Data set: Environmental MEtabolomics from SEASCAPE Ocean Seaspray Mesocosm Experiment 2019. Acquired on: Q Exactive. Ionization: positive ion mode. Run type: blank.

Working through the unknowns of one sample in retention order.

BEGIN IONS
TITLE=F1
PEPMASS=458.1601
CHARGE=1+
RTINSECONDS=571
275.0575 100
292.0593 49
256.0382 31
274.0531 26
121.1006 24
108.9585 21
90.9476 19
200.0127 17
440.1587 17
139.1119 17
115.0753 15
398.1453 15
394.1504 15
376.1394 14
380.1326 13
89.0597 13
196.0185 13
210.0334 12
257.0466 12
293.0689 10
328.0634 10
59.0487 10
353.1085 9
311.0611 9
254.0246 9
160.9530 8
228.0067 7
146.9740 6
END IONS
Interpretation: Small ions: 139.1119 C9H15O+, 121.1006 C9H13+, 115.0753 C6H11O2+, 89.0597 C4H9O2+, 59.0487 C3H7O+. Ranked ion formulas (unconfirmed): C19H28N3O8S+, score 0.14.

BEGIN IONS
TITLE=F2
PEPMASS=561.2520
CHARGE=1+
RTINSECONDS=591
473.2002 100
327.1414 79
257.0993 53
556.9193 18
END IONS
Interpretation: Tentative composition C24H42NaO13+. A better scan would help confirm this. Estimated probability 0.72.
Fragment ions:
257.0993 C10H18NaO6+
327.1414 C14H24NaO7+

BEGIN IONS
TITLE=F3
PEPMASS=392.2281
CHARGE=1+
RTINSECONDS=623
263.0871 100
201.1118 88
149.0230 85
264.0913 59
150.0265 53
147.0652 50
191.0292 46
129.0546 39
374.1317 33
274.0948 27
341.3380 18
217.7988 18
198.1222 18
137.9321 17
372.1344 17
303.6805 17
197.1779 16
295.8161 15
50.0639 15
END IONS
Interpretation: Small ions: 147.0652 C6H11O4+, 129.0546 C6H9O3+.

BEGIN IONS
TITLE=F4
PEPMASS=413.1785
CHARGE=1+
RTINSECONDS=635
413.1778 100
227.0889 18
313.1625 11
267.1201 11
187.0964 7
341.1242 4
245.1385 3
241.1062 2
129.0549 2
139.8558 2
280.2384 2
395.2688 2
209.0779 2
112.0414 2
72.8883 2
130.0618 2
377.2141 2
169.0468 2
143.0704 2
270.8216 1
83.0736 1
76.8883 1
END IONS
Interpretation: Tentative composition C18H30NaO9+. Estimated probability 0.71.
Fragment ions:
129.0549 C6H9O3+
143.0704 C7H11O3+
169.0468 C6H10NaO4+
187.0964 C9H15O4+
209.0779 C9H14NaO4+
227.0889 C9H16NaO5+
241.1062 C12H17O5+
245.1385 C12H21O5+
267.1201 C12H20NaO5+
313.1625 C14H26NaO6+
413.1778 precursor

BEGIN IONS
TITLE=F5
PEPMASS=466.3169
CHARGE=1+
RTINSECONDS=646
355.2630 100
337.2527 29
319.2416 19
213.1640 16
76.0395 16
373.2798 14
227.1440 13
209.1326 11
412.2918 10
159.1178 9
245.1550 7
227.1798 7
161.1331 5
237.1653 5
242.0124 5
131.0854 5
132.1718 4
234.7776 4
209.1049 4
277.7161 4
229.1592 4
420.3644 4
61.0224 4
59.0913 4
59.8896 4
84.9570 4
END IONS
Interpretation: [M+H]+ of C26H43NO6; probably CC(CCC(=O)O)C1CCC2C3C(O)CC4CC(NCC(=O)O)CCC4(C)C3CC(O)C12C or a near isomer. Likely class: Steroids and steroid derivatives. Estimated probability 0.86.
Fragment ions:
76.0395 C2H6NO2+
131.0854 C10H11+
161.1331 C12H17+
209.1326 C16H17+
213.1640 C16H21+
227.1798 C17H23+
229.1592 C16H21O+
319.2416 C24H31+
337.2527 C24H33O+
355.2630 C24H35O2+
Ranked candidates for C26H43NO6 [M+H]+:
CC(CCC(=O)O)C1CCC2C3C(O)CC4CC(NCC(=O)O)CCC4(C)C3CC(O)C12C (0.24)
CC(CCC(=O)O)C1CCC2C3C(O)CC4CC(OC(=O)CN)CCC4(C)C3CC(O)C12C (0.18)
CC(CCC=O)C1CCC2C3C(O)CC4CC(O)(NCC(=O)O)CCC4(C)C3CC(O)C12C (0.04)
something else (0.54)

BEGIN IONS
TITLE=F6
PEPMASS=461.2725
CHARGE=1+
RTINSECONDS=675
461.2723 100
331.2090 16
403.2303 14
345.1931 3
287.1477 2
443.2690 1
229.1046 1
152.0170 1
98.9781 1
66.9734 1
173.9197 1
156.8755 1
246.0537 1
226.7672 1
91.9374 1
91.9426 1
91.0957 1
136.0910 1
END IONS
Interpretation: Likely formula C21H42O9 ([M+Na]+, ion C21H42NaO9+). A better scan would help confirm this. Estimated probability 0.79.
Fragment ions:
229.1046 C9H18NaO5+
331.2090 C15H32NaO6+
403.2303 C18H36NaO8+ (loss of C3H6O)
461.2723 precursor
Ranked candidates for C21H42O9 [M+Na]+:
CC(O)COC(C)COC(C)COC(C)COC(C)COC(C)COCCC(=O)O (0.13)
CCCCCCOCCOCCOCCOCCOCCOCCOCCC(=O)O (0.13)
CC(O)COC(C)COC(C)COC(C)COC(C)COC(C)COC(C)C(=O)O (in silico) (0.07)
something else (0.67)

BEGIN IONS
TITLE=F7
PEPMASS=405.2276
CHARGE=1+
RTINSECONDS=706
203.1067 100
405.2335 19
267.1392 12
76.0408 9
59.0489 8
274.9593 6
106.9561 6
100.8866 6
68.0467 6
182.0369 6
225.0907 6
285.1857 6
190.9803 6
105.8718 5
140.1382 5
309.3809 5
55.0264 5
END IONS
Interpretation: Tentative composition C23H33O6+. A better scan would help confirm this. Estimated probability 0.79.
Fragment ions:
59.0489 C3H7O+
203.1067 C13H15O2+
285.1857 C19H25O2+

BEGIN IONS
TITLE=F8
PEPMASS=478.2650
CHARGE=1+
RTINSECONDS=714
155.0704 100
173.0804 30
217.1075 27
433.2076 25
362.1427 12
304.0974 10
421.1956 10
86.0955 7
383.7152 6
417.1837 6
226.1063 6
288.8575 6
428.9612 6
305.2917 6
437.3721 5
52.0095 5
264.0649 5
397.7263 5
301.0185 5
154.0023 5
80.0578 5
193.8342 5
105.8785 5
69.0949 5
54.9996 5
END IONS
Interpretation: Precursor loses C2H7N to 433.2076. Small ions: 155.0704 C8H11O3+. Ranked ion formulas (unconfirmed): C22H40NO10+, score 0.42.

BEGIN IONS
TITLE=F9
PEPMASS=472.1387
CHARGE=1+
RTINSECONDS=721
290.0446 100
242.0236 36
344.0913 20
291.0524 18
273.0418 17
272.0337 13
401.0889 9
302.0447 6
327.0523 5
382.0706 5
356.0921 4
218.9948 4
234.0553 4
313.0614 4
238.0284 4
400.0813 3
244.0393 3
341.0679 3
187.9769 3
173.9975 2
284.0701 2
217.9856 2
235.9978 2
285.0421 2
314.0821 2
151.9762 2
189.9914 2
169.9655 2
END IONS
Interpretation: Ranked ion formulas (unconfirmed): C19H26N3O9S+, score 0.51. The first would be C19H25N3O9S as [M+H]+. If C19H26N3O9S+: assigned ions: 401.0889 C17H21O9S+, 382.0706 C15H16N3O7S+, 344.0913 C13H18N3O6S+, 327.0523 C14H15O7S+, 302.0447 C10H12N3O6S+, 273.0418 C11H13O6S+, 272.0337 C9H10N3O5S+, 234.0553 C15H8NO2+, 218.9948 C7H7O6S+.

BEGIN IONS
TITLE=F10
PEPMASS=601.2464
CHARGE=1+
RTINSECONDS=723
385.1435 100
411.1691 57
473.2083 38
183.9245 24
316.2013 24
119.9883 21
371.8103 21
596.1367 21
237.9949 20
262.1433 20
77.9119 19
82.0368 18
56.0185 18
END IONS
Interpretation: Ion formula C26H42NaO14+; adduct and structure open. A better scan would help confirm this.

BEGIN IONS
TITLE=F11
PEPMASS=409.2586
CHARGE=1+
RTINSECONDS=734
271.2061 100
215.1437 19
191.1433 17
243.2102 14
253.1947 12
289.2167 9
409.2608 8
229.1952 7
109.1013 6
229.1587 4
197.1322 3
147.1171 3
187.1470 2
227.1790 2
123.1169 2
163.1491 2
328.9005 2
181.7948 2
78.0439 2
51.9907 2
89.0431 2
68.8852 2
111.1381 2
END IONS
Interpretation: Tentative composition C23H37O6+. Estimated probability 0.85.
Fragment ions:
109.1013 C8H13+
191.1433 C13H19O+
215.1437 C15H19O+
229.1587 C16H21O+
229.1952 C17H25+
243.2102 C18H27+
271.2061 C19H27O+
289.2167 C19H29O2+
409.2608 precursor

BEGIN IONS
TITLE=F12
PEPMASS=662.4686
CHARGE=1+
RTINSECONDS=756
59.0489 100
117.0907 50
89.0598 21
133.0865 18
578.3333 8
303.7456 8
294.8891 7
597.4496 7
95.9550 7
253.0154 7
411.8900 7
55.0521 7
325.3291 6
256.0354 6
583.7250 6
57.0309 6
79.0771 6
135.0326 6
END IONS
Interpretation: Small ions: 117.0907 C6H13O2+, 89.0598 C4H9O2+, 59.0489 C3H7O+. Possible markers: 89.0598 (polyethylene glycol unit).

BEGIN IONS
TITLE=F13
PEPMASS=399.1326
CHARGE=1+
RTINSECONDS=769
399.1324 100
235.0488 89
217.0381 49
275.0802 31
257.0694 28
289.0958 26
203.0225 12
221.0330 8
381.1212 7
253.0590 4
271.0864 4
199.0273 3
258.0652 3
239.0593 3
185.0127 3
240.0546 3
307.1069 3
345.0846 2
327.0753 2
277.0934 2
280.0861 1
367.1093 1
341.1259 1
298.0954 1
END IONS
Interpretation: Likely metal adduct ion. Estimated probability 0.70.

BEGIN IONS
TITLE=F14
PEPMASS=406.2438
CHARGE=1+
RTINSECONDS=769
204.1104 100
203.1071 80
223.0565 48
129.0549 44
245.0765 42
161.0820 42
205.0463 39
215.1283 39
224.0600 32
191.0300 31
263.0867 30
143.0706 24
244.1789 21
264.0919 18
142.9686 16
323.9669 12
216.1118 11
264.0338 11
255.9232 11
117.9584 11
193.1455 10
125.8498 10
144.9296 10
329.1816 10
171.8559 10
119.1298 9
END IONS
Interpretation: Small ions: 161.0820 C8H9N4+, 143.0706 C7H11O3+, 129.0549 C6H9O3+.

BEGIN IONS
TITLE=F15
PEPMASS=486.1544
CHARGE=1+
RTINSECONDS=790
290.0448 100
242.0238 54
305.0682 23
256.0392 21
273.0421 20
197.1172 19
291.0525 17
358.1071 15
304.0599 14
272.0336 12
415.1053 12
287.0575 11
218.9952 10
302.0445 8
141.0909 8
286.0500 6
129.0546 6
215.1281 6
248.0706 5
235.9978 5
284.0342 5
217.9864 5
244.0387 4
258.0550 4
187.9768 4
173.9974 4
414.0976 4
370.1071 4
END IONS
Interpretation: Ranked ion formulas (unconfirmed): C28H24NO7+, score 0.85. If C28H24NO7+: main product ions: 414.0976 C24H16NO6+, 370.1071 C23H16NO4+, 358.1071 C22H16NO4+, 304.0599 C18H10NO4+, 248.0706 C16H10NO2+, 141.0909 C8H13O2+, 129.0546 C6H9O3+.

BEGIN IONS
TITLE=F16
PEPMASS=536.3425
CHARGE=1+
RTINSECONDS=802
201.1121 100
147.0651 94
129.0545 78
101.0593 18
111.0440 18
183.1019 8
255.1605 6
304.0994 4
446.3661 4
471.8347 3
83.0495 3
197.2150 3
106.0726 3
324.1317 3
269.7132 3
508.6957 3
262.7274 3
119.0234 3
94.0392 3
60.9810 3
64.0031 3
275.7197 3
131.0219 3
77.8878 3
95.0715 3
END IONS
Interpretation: Likely formula C26H46O10 ([M+NH4]+, ion C26H50NO10+). Estimated probability 0.80.
Fragment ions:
101.0593 C5H9O2+
111.0440 C6H7O2+
129.0545 C6H9O3+
147.0651 C6H11O4+
183.1019 C10H15O3+
201.1121 C10H17O4+

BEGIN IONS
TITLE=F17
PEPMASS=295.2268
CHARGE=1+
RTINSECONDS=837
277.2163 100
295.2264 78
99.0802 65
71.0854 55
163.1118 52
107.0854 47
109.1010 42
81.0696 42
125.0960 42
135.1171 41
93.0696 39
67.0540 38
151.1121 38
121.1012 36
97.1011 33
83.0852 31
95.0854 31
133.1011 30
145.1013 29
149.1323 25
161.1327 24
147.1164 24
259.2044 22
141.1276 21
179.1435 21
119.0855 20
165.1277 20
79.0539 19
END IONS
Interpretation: Tentatively the lipid FA 18:3;O (C18H30O3, [M+H]+). Estimated probability 0.53.
Fragment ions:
67.0540 C5H7+
71.0854 C5H11+
79.0539 C6H7+
81.0696 C6H9+
83.0852 C6H11+
93.0696 C7H9+
95.0854 C7H11+
97.1011 C7H13+
99.0802 C6H11O+
107.0854 C8H11+
109.1010 C8H13+
119.0855 C9H11+
121.1012 C9H13+
125.0960 C8H13O+
133.1011 C10H13+
135.1171 C10H15+
141.1276 C9H17O+
145.1013 C11H13+
147.1164 C11H15+
149.1323 C11H17+
151.1121 C10H15O+
161.1327 C12H17+
163.1118 C11H15O+
165.1277 C11H17O+
179.1435 C12H19O+
277.2163 C18H29O2+ (loss of H2O)
295.2264 precursor

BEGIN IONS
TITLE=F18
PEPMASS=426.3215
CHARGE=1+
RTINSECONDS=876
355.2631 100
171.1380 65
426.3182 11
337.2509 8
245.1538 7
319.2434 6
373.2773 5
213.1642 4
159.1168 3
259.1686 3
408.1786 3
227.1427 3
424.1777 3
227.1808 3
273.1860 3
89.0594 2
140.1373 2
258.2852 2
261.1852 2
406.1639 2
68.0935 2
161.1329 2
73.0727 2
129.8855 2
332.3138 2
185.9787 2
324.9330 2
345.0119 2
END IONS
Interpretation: Tentatively cholic acid, CC(CCC(=O)O)C1CCC2C3C(O)CC4CC(O)CCC4(C)C3CC(O)C12C or a related isomer (C24H40O5, [M+NH4]+). Likely class: Steroids and steroid derivatives. Estimated probability 0.56.
Fragment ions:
171.1380 C10H19O2+
213.1642 C16H21+
355.2631 C24H35O2+ (loss of H9NO3)
426.3182 precursor
Ranked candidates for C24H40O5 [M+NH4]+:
cholic acid, CC(CCC(=O)O)C1CCC2C3C(O)CC4CC(O)CCC4(C)C3CC(O)C12C (0.10)
1beta,3alpha,7alpha-Trihydroxy-5beta-cholan-24-oic Acid, CC(CCC(=O)O)C1CCC2C3C(O)CC4CC(O)CC(O)C4(C)C3CCC12C (0.08)
CC(CCC(=O)O)C1CC(O)C2C3CCC4CC(O)CCC4(C)C3C(O)CC12C (0.06)
CC(CCC(=O)O)C1(O)CCC2C3C(O)CC4CC(O)CCC4(C)C3CCC21C (0.04)
something else (0.72)

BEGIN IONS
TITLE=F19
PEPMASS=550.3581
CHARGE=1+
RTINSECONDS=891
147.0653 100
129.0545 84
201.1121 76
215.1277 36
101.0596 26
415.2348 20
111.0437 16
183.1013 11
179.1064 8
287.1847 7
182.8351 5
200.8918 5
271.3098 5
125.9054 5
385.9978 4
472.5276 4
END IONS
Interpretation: Tentative composition C27H52NO10+. Estimated probability 0.51.
Fragment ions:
101.0596 C5H9O2+
111.0437 C6H7O2+
129.0545 C6H9O3+
147.0653 C6H11O4+
179.1064 C11H15O2+
183.1013 C10H15O3+
201.1121 C10H17O4+
215.1277 C11H19O4+
287.1847 C15H27O5+
